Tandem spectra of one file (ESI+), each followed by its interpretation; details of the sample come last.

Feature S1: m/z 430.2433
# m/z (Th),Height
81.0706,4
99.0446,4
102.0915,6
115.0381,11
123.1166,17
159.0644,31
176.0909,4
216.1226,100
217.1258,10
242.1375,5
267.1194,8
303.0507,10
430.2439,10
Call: [M+H]+ of C21H35NO8, probably COC(=O)CCC(=O)OCCN1C(C)(C)CC(OC(=O)CCC(=O)OC)CC1(C)C. Retention time: 3.4 min.
Ranked candidates for C21H35NO8 [M+H]+: COC(=O)CCC(=O)OCCN1C(C)(C)CC(OC(=O)CCC(=O)OC)CC1(C)C (78%) | something else (22%)
Peak assignments: 99.0446 = C5H7O2+ | 102.0915 = C5H12NO+ | 115.0381 = C5H7O3+ from *C(=O)CCC(=O)OC | 123.1166 = C9H15+ | 159.0644 = C7H11O4+ from *CCOC(=O)CCC(=O)OC | 176.0909 = C7H14NO4+ | 216.1226 = C10H18NO4+ | 242.1375 = C12H20NO4+ | 430.2439 = precursor

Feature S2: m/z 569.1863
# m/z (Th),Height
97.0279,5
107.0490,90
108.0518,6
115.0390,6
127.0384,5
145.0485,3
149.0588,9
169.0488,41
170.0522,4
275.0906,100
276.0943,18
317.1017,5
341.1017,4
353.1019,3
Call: C26H33O14+; most likely C26H32O14 as [M+H]+. No structure assigned. Retention time: 3.5 min.
Ranked candidates for C26H32O14 [M+H]+: O=C(CCc1ccc(O)cc1)c1c(O)cc(O)cc1OC1OC(COC2OCC(O)C(O)C2O)C(O)C(O)C1O (30%) | Phloretin xylosyl-galactoside, O=C(CCc1ccc(O)cc1)c1c(O)cc(O)cc1OC1OC(CO)C(O)C(O)C1OC1OC(CO)C(O)C1O (4%) | something else (66%)
Peak assignments: 97.0279 = C5H5O2+ | 107.0490 = C7H7O+ | 115.0390 = C5H7O3+ | 127.0384 = C6H7O3+ | 149.0588 = C9H9O2+ | 169.0488 = C8H9O4+ | 275.0906 = C15H15O5+ | 317.1017 = C17H17O6+

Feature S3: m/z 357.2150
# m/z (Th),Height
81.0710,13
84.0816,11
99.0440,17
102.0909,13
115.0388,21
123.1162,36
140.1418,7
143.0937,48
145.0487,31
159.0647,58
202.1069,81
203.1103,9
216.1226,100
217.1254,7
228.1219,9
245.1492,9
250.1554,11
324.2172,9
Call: Reads as magnesium adduct ion (MgC17H34N2O2Cl+). Retention time: 3.5 min.

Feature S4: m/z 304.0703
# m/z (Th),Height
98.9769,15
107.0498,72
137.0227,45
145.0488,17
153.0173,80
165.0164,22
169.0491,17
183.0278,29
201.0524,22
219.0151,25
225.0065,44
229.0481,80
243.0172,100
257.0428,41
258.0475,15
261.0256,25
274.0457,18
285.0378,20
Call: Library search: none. No formula scored well. Retention time: 3.5 min.

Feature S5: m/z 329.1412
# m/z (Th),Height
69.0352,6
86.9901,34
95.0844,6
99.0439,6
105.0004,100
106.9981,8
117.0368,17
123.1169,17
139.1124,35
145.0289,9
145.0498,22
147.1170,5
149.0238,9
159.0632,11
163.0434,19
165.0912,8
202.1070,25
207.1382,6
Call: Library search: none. No formula scored well. Small ions: 165.0912 C10H13O2+, 147.1170 C11H15+, 123.1169 C9H15+, 99.0439 C5H7O2+. Retention time: 3.5 min.

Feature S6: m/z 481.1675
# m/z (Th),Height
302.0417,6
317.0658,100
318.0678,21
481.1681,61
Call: Ion formula C21H30NaO11+; adduct and structure open. A better scan would help confirm this. Retention time: 3.6 min.

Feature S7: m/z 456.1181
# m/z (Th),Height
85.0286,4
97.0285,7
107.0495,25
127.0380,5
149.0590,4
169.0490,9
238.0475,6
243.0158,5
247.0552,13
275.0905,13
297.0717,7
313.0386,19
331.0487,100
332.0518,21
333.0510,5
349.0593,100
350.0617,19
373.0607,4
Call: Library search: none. No formula scored well. Small ions: 107.0495 C7H7O+, 97.0285 C5H5O2+. Retention time: 3.6 min.

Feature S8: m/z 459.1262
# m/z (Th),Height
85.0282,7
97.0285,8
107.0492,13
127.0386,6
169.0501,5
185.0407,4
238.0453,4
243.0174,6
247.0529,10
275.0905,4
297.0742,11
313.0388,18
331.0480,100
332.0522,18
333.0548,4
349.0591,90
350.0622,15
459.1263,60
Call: Ion formula C21H24NaO10+; adduct and structure open. Retention time: 3.7 min.

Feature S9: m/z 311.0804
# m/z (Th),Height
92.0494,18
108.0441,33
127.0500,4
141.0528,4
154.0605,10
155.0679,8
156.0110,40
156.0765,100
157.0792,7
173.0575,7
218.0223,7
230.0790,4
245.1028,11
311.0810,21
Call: [M+H]+ of C12H14N4O4S, probably Sulfadimethoxine, COc1cc(NS(=O)(=O)c2ccc(N)cc2)nc(OC)n1. Retention time: 3.9 min.
Ranked candidates for C12H14N4O4S [M+H]+: Sulfadimethoxine, COc1cc(NS(=O)(=O)c2ccc(N)cc2)nc(OC)n1 (79%) | sulphamoprine, COc1cc(OC)nc(NS(=O)(=O)c2ccc(N)cc2)n1 (9%) | Sulfadoxine, COc1ncnc(NS(=O)(=O)c2ccc(N)cc2)c1OC (5%) | something else (7%)
Peak assignments: 92.0494 = C6H6N+ from *c1ccc(N)cc1 | 108.0441 = C6H6NO+ | 154.0605 = C6H8N3O2+ from *Nc1cc(OC)nc(OC)n1 | 156.0110 = C6H6NO2S+ from *S(=O)(=O)c1ccc(N)cc1 | 156.0765 = C6H10N3O2+ from *Nc1cc(OC)nc(OC)n1 | 218.0223 = C6H8N3O4S+ from *S(=O)(=O)Nc1cc(OC)nc(OC)n1 | 245.1028 = C12H13N4O2+ (loss of H2O2S) | 311.0810 = precursor

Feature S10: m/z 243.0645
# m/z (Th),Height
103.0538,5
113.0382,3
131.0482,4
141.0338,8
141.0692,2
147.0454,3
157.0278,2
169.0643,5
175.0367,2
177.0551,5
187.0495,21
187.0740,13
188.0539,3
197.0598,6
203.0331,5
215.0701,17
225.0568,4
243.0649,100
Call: C14H11O4+; most likely C14H10O4 as [M+H]+. No structure assigned. Retention time: 4.1 min.
Peak assignments: 103.0538 = C8H7+ | 113.0382 = C9H5+ | 131.0482 = C9H7O+ | 141.0692 = C11H9+ | 169.0643 = C12H9O+ (loss of C2H2O3) | 177.0551 = C10H9O3+ (loss of C4H2O) | 187.0740 = C12H11O2+ (loss of C2O2) | 197.0598 = C13H9O2+ (loss of CH2O2) | 203.0331 = C11H7O4+ (loss of C3H4) | 215.0701 = C13H11O3+ (loss of CO) | 243.0649 = precursor

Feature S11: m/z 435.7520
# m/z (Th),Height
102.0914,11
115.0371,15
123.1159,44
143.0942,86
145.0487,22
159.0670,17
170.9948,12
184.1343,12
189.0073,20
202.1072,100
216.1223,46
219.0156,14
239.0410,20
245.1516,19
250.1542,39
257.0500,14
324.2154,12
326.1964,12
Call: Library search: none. No formula scored well. Small ions: 123.1159 C9H15+, 102.0914 C5H12NO+. Retention time: 4.2 min.

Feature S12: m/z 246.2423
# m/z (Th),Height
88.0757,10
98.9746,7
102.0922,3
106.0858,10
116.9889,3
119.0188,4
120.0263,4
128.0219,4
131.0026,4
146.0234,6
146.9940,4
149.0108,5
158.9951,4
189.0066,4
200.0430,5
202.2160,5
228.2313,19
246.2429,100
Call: Ion formula C14H32NO2+; adduct and structure open. Retention time: 4.5 min.

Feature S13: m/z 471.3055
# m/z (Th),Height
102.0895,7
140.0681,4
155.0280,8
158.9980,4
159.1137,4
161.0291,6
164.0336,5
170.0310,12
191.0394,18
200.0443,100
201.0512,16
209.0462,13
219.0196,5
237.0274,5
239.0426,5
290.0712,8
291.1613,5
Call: Best ion formula, uncertain: C24H43N2O7+. A better scan would help confirm this. Retention time: 4.7 min.

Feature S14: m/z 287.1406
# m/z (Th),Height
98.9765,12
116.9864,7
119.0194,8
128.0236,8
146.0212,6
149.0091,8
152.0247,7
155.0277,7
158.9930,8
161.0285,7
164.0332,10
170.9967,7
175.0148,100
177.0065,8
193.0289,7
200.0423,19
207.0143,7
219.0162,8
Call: Best ion formula, uncertain: C14H24O4P+. Retention time: 4.8 min.
Ranked candidates for C14H23O4P [M+H]+: dibutyl phenyl phosphate, CCCCOP(=O)(OCCCC)Oc1ccccc1 (14%) | something else (86%)
Peak assignments: 175.0148 = C6H8O4P+

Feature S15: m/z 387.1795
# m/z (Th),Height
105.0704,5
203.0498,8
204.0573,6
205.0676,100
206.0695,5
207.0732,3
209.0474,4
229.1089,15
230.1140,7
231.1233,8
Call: Ion formula C22H27O6+; adduct and structure open. A better scan would help confirm this. Some main peaks are unassigned, so the spectrum may be mixed. Retention time: 5.4 min.

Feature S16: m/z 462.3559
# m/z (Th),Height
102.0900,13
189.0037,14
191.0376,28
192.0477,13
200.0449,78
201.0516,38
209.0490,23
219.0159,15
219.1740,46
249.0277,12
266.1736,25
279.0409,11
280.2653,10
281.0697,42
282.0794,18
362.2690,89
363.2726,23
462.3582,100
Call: Best ion formula, uncertain: C28H48NO4+. Retention time: 5.4 min.

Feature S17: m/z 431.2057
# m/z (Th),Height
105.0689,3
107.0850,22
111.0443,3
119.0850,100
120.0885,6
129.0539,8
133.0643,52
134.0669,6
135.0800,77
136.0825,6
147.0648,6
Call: Best ion formula, uncertain: C24H31O7+. Retention time: 5.8 min.
Peak assignments: 107.0850 = C8H11+ | 119.0850 = C9H11+ | 129.0539 = C6H9O3+ | 133.0643 = C9H9O+ | 135.0800 = C9H11O+ | 147.0648 = C6H11O4+

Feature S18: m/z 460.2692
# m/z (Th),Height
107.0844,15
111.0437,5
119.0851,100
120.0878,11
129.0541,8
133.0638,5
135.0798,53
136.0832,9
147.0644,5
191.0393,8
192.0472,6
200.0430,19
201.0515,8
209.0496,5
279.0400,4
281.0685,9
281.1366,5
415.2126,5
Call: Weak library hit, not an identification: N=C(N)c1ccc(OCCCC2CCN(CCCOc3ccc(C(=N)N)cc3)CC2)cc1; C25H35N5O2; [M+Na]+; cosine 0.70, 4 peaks. No formula scored well. Small ions: 119.0851 C9H11+, 111.0437 C6H7O2+, 107.0844 C8H11+. Retention time: 5.8 min.

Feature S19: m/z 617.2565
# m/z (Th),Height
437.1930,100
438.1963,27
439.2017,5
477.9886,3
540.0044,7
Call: C30H42NaO12+; most likely C30H42O12 as [M+Na]+. No structure assigned. Retention time: 5.8 min.
Peak assignments: 437.1930 = C24H30NaO6+

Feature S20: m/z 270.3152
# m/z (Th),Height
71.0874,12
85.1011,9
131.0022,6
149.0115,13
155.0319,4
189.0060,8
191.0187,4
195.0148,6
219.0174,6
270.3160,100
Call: Ion formula C18H40N+; adduct and structure open. Retention time: 7.4 min.

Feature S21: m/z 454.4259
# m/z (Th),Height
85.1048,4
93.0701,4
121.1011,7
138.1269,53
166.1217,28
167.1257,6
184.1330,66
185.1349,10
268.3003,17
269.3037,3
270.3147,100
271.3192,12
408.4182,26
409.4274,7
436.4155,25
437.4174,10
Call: [M+H]+ of C28H55NO3; a weak lead is 10-(octadecylamino)-10-oxodecanoic acid, CCCCCCCCCCCCCCCCCCNC(=O)CCCCCCCCC(=O)O or something close to it. Retention time: 9.3 min.
Ranked candidates for C28H55NO3 [M+H]+: 10-(octadecylamino)-10-oxodecanoic acid, CCCCCCCCCCCCCCCCCCNC(=O)CCCCCCCCC(=O)O (69%) | something else (31%)
Peak assignments: 121.1011 = C9H13+ | 138.1269 = C9H16N+ | 166.1217 = C10H16NO+ | 184.1330 = C10H18NO2+ | 268.3003 = C18H38N+ | 270.3147 = C18H40N+ | 408.4182 = C27H54NO+ (loss of CH2O2) | 436.4155 = C28H54NO2+ (loss of H2O)

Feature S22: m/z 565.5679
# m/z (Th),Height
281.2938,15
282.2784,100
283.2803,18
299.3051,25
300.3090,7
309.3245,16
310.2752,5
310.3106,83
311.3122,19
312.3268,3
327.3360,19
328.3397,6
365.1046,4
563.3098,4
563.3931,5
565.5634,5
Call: Likely N-[2-(hexadecanoylamino)ethyl]octadecanamide, CCCCCCCCCCCCCCCCCC(=O)NCCNC(=O)CCCCCCCCCCCCCCC or a close isomer (C36H72N2O2, [M+H]+). Likely class: Fatty Acyls. Retention time: 9.8 min.
Ranked candidates for C36H72N2O2 [M+H]+: N-[2-(hexadecanoylamino)ethyl]octadecanamide, CCCCCCCCCCCCCCCCCC(=O)NCCNC(=O)CCCCCCCCCCCCCCC (73%) | something else (27%)
Peak assignments: 281.2938 = C18H37N2+ | 282.2784 = C18H36NO+ | 299.3051 = C18H39N2O+ | 309.3245 = C20H41N2+ | 310.3106 = C20H40NO+ | 327.3360 = C20H43N2O+ | 565.5634 = precursor

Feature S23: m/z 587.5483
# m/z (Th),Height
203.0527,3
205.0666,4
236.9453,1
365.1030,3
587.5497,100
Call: Ion formula C36H72N2NaO2+; adduct and structure open. Another ion of the same compound would help confirm this. Retention time: 9.8 min.

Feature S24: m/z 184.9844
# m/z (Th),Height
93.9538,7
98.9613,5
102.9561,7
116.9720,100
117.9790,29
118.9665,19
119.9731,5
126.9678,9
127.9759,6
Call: Reads as inorganic or metal-containing ion. Retention time: 10.0 min.

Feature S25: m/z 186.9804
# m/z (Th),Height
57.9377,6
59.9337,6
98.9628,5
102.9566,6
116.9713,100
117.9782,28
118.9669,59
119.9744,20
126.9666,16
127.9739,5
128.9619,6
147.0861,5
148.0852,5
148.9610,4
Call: Reads as inorganic or metal-containing ion. Retention time: 10.3 min.

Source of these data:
Organism or sample type: Malus domestica
MS platform: maXis
Method: maXis Impact HD, C18, positive
Material: apple cider
Strain: Fuji
Extract: ethanol-water (9:1)
